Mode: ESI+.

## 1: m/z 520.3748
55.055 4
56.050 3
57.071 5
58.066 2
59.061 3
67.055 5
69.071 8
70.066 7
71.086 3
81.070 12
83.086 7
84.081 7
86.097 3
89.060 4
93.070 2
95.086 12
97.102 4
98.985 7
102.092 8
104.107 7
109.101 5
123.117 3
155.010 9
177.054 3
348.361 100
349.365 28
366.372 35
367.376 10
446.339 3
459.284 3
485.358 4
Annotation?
Low-mass fragments fit 109.101 C8H13+, 104.107 C5H14NO+, 102.092 C5H12NO+, 95.086 C7H11+, 84.081 C5H10N+, 83.086 C6H11+, 81.070 C6H9+, 70.066 C4H8N+, 69.071 C5H9+. No confident formula. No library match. It comes off at 1272 s.

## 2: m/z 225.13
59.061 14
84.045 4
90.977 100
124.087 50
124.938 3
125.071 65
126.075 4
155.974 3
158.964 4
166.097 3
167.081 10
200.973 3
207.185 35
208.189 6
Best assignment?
No confident formula. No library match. It comes off at 1274 s.

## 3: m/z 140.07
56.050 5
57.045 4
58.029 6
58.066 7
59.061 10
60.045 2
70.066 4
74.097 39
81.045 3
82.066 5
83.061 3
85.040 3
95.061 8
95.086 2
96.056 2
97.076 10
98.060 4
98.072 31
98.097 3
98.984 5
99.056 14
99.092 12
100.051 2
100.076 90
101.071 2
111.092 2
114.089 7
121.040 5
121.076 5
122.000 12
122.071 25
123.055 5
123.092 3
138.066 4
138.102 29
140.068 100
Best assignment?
Low-mass fragments fit 100.076 C5H10NO+, 99.056 C4H7N2O+, 98.072 C4H8N3+, 95.061 C5H7N2+, 82.066 C5H8N+, 74.097 C4H12N+, 58.029 C2H4NO+. No confident formula. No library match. It comes off at 1275 s.

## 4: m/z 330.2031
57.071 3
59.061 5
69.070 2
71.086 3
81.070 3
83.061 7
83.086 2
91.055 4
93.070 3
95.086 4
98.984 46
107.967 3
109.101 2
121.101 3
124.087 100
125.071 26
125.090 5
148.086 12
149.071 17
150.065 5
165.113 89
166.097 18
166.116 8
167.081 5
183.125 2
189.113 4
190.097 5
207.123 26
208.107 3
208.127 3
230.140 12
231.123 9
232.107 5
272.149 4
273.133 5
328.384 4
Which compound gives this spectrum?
Low-mass fragments fit 125.071 C6H9N2O+, 124.087 C6H10N3+, 83.061 C4H7N2+, 59.061 C2H7N2+. No confident formula. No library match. It comes off at 1276 s.

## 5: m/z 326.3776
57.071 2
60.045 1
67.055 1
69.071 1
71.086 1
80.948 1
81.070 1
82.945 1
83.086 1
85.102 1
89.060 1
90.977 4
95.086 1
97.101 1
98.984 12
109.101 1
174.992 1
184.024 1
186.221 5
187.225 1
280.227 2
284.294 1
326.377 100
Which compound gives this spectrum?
Low-mass fragments fit 97.101 C7H13+, 95.086 C7H11+, 89.060 C4H9O2+, 85.102 C6H13+, 83.086 C6H11+, 81.070 C6H9+, 71.086 C5H11+, 69.071 C5H9+, 60.045 C2H6NO+. No confident formula. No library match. It comes off at 1273 s.

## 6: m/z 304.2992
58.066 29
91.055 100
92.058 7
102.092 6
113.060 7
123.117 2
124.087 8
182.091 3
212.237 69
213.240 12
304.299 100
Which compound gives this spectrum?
Low-mass fragments fit 102.092 C5H12NO+, 91.055 C7H7+. Commonly read as 91.055 (benzyl or tropylium), though other structures fit. No confident formula. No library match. It comes off at 1274 s.

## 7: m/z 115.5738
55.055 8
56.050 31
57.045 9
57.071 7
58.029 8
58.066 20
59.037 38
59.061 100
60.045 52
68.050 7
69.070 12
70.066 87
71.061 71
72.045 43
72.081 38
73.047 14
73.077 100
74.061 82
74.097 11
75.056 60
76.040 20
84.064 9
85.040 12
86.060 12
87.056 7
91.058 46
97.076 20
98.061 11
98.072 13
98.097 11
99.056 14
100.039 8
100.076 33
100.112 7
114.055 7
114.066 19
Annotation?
No confident formula. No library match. It comes off at 1273 s.

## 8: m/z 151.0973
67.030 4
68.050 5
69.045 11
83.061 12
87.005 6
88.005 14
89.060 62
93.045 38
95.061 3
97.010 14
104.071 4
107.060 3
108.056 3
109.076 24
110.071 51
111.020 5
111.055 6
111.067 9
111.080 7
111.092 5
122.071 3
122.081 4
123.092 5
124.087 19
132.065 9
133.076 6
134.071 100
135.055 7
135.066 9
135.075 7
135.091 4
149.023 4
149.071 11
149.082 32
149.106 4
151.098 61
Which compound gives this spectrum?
Low-mass fragments fit 124.087 C6H10N3+, 111.067 C4H7N4+, 110.071 C5H8N3+, 109.076 C6H9N2+, 93.045 C5H5N2+, 89.060 C4H9O2+, 83.061 C4H7N2+, 69.045 C3H5N2+. Commonly read as 110.071 (histidine immonium), 89.060 (polyethylene glycol unit), though other structures fit. No confident formula. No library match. It comes off at 1277 s.

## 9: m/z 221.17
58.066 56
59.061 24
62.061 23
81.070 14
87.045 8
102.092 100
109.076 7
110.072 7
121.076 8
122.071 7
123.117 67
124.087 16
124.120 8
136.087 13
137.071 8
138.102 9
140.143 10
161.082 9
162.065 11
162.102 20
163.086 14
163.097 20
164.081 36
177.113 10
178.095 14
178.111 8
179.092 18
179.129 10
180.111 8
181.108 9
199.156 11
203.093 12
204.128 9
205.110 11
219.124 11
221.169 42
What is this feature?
Low-mass fragments fit 102.092 C5H12NO+, 62.061 C2H8NO+. No confident formula. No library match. It comes off at 1275 s.

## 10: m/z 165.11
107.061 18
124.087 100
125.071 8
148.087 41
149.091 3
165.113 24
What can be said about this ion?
No confident formula. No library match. It comes off at 1274 s.

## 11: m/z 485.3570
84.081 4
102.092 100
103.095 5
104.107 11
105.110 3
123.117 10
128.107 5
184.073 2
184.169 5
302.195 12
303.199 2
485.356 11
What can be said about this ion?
Low-mass fragments fit 123.117 C9H15+, 104.107 C5H14NO+, 102.092 C5H12NO+. No confident formula. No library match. It comes off at 1272 s.

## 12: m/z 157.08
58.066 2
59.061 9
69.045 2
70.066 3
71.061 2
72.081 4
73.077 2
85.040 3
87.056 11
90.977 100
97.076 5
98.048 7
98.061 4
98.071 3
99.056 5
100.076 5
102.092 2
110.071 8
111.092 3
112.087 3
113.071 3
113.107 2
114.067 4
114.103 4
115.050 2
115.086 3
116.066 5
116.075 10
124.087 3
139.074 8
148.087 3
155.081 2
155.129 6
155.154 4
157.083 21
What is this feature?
Low-mass fragments fit 59.061 C2H7N2+. No confident formula. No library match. It comes off at 1273 s.

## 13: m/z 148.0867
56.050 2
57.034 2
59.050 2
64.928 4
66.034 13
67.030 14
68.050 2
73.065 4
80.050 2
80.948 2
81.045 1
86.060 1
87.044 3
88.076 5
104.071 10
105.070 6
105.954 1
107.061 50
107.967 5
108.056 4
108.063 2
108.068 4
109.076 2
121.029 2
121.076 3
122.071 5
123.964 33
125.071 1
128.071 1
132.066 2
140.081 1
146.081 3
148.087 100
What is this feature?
Low-mass fragments fit 122.071 C6H8N3+, 121.076 C7H9N2+, 108.056 C5H6N3+, 107.061 C6H7N2+, 105.070 C8H9+, 73.065 C4H9O+, 67.030 C3H3N2+, 66.034 C4H4N+. No confident formula. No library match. It comes off at 1275 s.

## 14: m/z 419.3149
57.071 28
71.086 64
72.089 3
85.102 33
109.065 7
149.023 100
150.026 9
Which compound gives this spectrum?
Low-mass fragments fit 109.065 C7H9O+, 85.102 C6H13+, 71.086 C5H11+. No confident formula. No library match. It comes off at 1276 s.

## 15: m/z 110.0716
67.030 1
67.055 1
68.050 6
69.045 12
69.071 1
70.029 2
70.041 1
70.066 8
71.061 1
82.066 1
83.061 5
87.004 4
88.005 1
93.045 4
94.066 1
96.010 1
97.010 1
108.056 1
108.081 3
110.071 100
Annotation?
Low-mass fragments fit 108.056 C5H6N3+, 93.045 C5H5N2+, 83.061 C4H7N2+, 82.066 C5H8N+, 69.045 C3H5N2+, 68.050 C4H6N+, 67.055 C5H7+, 67.030 C3H3N2+. No confident formula. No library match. It comes off at 1276 s.

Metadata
Sample origin: Nostoc punctiforme
Instrument: Q Exactive
Preparation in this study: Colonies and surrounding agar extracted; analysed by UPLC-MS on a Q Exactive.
Sample metadata: genotype: wild type; strain: ATCC 29133 (PCC 73102); medium: BG11 agar (with nitrogen); extract: colony and surrounding agar
Dataset: Nostoc punctiforme ATCC 29133
Repository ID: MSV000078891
